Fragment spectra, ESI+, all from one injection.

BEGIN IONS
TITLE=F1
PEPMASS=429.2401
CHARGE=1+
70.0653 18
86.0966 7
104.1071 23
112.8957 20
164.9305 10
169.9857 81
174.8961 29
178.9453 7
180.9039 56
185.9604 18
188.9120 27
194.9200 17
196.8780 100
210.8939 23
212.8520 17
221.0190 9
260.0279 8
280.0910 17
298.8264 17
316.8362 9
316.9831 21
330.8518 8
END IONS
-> Small ions: 104.1071 C5H14NO+, 86.0966 C5H12N+, 70.0653 C4H8N+. RT 19 s.

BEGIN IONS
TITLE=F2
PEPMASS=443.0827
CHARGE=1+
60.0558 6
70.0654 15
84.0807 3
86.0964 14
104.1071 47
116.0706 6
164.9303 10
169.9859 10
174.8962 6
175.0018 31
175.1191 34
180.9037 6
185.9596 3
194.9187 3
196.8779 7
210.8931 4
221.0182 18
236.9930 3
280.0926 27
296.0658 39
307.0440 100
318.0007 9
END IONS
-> Small ions: 104.1071 C5H14NO+, 86.0964 C5H12N+, 70.0654 C4H8N+. RT 24 s.

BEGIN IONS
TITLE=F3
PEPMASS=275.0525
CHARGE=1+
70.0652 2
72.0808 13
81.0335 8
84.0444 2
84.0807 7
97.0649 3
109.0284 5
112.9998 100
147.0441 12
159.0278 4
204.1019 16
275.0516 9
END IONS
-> Mass differences fit C6H10O5 to 112.9998. [M+H]+ of C7H15O9P; best candidate, uncertain: COP(=O)(O)OC1C(O)C(O)C(O)C(O)C1O. (p = 0.66). RT 34 s.
Possible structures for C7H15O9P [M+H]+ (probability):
COP(=O)(O)OC1C(O)C(O)C(O)C(O)C1O 66%
something else 34%

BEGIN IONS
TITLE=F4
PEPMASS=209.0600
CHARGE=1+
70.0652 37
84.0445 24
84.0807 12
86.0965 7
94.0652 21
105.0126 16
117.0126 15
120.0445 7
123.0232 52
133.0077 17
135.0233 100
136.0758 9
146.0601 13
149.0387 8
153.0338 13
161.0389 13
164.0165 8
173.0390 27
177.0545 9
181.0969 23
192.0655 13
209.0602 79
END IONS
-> Mass differences fit 2 H2O to 173.0390. Small ions: 94.0652 C6H8N+, 84.0445 C4H6NO+, 70.0652 C4H8N+. RT 36 s.

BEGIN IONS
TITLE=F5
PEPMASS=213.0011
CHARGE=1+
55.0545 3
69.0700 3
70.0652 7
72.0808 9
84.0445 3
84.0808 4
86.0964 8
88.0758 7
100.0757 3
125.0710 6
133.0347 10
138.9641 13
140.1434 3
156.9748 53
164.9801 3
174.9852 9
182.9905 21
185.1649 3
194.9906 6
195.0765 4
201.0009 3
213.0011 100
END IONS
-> Mass differences fit H2O to 194.9906, CH2O to 182.9905, HPO3 to 133.0347. RT 47 s.

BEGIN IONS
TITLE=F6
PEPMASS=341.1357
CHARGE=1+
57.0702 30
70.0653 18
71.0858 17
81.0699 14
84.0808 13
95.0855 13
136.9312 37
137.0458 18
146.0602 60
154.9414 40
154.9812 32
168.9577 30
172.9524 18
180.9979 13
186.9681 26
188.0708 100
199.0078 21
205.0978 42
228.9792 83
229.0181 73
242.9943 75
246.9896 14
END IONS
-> Small ions: 137.0458 C5H5N4O+, 70.0653 C4H8N+, 57.0702 C4H9+. RT 47 s.

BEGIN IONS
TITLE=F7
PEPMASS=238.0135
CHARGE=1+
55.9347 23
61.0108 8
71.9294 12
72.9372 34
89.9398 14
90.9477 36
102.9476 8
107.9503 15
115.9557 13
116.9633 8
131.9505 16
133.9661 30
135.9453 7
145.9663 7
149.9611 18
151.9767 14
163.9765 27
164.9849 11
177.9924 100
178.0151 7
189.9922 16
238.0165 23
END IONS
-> Likely inorganic or metal-containing ion. (p = 0.80). RT 65 s.

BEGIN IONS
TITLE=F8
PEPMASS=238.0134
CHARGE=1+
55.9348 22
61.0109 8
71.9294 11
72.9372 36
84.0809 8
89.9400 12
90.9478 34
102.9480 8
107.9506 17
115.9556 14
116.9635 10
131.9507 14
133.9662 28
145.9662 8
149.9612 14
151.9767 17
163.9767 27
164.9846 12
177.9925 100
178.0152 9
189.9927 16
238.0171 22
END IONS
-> Likely inorganic or metal-containing ion. (p = 0.80). RT 102 s.

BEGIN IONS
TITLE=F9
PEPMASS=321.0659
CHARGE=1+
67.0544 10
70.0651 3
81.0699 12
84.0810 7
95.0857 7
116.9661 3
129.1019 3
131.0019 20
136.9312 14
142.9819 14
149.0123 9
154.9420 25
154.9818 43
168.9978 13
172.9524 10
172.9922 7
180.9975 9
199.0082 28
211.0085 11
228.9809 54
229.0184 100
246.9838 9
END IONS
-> Small ions: 95.0857 C7H11+, 81.0699 C6H9+, 67.0544 C5H7+. RT 117 s.

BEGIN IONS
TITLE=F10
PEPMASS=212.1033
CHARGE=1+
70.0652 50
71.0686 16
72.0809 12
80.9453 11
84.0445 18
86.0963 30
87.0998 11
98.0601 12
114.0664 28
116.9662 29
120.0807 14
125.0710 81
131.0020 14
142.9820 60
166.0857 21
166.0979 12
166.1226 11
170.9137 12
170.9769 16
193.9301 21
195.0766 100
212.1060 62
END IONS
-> Mass differences fit NH3 to 195.0766, CH2O2 to 166.0979. Small ions: 125.0710 C6H9N2O+, 86.0963 C5H12N+, 70.0652 C4H8N+. RT 121 s.

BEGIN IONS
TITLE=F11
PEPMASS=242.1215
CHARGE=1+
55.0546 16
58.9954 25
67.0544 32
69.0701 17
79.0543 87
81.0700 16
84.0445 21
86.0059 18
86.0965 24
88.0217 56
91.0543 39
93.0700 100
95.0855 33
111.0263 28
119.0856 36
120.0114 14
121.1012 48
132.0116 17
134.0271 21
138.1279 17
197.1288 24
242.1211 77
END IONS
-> Best ion formula, uncertain: C12H20NO2S+. A better scan would help confirm this. (p = 0.72). RT 151 s.

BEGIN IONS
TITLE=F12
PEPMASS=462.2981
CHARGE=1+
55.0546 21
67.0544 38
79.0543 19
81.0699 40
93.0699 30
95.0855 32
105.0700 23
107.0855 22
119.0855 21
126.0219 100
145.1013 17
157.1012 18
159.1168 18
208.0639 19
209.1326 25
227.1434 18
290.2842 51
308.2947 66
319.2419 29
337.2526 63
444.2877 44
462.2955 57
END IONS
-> Mass differences fit H2O to 444.2877. Tentatively the lipid LPE 18:1 (C23H46NO7P, [M+H-H2O]+). Another ion of the same compound would help confirm this. (p = 0.54). RT 175 s.

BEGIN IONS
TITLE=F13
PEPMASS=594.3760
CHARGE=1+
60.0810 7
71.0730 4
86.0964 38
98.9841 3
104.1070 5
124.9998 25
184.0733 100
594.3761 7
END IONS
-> Probably PC 21:1;O, C29H57NO9P, as [M]+. (p = 0.85). RT 179 s.

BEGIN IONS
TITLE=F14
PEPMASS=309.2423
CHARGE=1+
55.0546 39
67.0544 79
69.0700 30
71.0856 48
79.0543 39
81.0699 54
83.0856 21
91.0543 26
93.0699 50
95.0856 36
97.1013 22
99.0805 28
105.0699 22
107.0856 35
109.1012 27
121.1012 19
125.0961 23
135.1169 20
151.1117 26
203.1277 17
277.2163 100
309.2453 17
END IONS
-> Mass differences fit CH4O to 277.2163. Tentatively the lipid FA 18:3;O methyl ester (C19H32O3, [M+H]+). (p = 0.63). RT 180 s.

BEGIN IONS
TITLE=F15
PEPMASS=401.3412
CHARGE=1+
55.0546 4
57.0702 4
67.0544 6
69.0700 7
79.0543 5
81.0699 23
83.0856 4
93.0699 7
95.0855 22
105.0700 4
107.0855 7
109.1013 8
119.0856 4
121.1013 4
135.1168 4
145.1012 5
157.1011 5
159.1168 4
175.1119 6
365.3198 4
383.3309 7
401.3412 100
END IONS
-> Mass differences fit H2O to 383.3309, 2 H2O to 365.3198. [M+H]+ of C27H44O2; a weak lead is 7-Oxocholesterol, CC(C)CCCC(C)C1CCC2C3C(=O)C=C4CC(O)CCC4(C)C3CCC12C or something close to it. Class: Steroids and steroid derivatives. (p = 0.61). RT 203 s.

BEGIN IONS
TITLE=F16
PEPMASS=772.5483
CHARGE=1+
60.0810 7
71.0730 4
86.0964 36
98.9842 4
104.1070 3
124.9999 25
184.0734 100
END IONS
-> Probably PC 34:3;O, C42H78NO9P, as [M+H]+. (p = 0.87). RT 206 s.

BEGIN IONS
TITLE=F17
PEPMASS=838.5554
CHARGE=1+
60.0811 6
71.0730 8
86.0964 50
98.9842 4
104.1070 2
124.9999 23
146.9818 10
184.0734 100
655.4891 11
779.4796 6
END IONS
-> Best ion formula, uncertain: C44H82NNaO10P+. Another ion of the same compound would help confirm this. (p = 0.76). RT 207 s.

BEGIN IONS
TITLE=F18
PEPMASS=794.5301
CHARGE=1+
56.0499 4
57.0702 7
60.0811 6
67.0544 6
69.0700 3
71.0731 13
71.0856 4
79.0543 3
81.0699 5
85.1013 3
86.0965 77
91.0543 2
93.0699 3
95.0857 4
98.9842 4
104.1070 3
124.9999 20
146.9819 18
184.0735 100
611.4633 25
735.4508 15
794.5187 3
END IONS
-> Small ions: 86.0965 C5H12N+, 60.0811 C3H10N+, 57.0702 C4H9+. RT 208 s.

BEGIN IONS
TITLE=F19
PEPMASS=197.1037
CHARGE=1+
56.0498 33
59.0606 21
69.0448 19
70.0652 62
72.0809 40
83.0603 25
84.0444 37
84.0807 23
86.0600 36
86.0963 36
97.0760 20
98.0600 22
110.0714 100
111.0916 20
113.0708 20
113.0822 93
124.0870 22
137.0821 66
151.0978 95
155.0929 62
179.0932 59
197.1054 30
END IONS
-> Mass differences fit H2O to 179.0932, C2H2O to 155.0929, CH2O2 to 151.0978, C2H4O2 to 137.0821. Best ion formula, uncertain: C8H13N4O2+. (p = 0.77). RT 321 s.

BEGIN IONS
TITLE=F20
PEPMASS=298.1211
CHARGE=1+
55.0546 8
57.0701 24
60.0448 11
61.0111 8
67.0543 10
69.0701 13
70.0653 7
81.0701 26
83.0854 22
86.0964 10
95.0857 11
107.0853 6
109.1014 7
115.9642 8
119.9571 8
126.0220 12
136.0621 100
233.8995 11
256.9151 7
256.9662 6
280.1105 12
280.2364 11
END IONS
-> Mass differences fit H2O to 280.1105. Small ions: 83.0854 C6H11+, 81.0701 C6H9+, 57.0701 C4H9+. RT 349 s.

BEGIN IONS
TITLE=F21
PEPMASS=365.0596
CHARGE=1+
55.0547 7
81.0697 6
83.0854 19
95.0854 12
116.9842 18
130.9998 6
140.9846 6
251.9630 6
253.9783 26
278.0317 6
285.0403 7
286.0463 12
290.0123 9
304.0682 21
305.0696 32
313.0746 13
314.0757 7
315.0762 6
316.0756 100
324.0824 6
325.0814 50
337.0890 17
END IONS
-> Small ions: 95.0854 C7H11+, 83.0854 C6H11+, 55.0547 C4H7+. RT 350 s.

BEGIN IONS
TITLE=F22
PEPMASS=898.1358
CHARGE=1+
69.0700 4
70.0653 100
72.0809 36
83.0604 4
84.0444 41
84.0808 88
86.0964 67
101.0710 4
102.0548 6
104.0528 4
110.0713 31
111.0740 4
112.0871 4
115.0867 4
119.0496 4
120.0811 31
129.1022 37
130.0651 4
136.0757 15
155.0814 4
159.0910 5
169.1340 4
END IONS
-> Small ions: 86.0964 C5H12N+, 84.0808 C5H10N+, 70.0653 C4H8N+. RT 357 s.

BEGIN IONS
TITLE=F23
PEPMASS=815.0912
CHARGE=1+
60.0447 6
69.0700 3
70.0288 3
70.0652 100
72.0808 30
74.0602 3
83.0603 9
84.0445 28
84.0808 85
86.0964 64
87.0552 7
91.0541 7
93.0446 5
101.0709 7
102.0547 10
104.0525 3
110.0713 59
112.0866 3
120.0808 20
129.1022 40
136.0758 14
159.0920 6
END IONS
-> Small ions: 86.0964 C5H12N+, 84.0808 C5H10N+, 70.0652 C4H8N+. RT 369 s.

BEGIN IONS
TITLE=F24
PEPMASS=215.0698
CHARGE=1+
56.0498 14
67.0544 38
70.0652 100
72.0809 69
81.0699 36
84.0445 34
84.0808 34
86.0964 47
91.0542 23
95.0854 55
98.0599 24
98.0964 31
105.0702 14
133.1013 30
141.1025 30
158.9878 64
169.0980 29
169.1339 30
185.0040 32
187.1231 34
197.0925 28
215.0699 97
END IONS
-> Small ions: 86.0964 C5H12N+, 72.0809 C4H10N+, 70.0652 C4H8N+. RT 447 s.

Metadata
Species: Mus musculus
MS platform: Q Exactive
Sample metadata: health: healthy; setting: ileum; distance from anus: 10 cm; time: 89 days post infection; material: small intestine tissue; treatment: uninfected control; method: C8 reverse phase, positive mode, Q Exactive ddMS2
Dataset: Mice GIMap Small-Intestine Positive
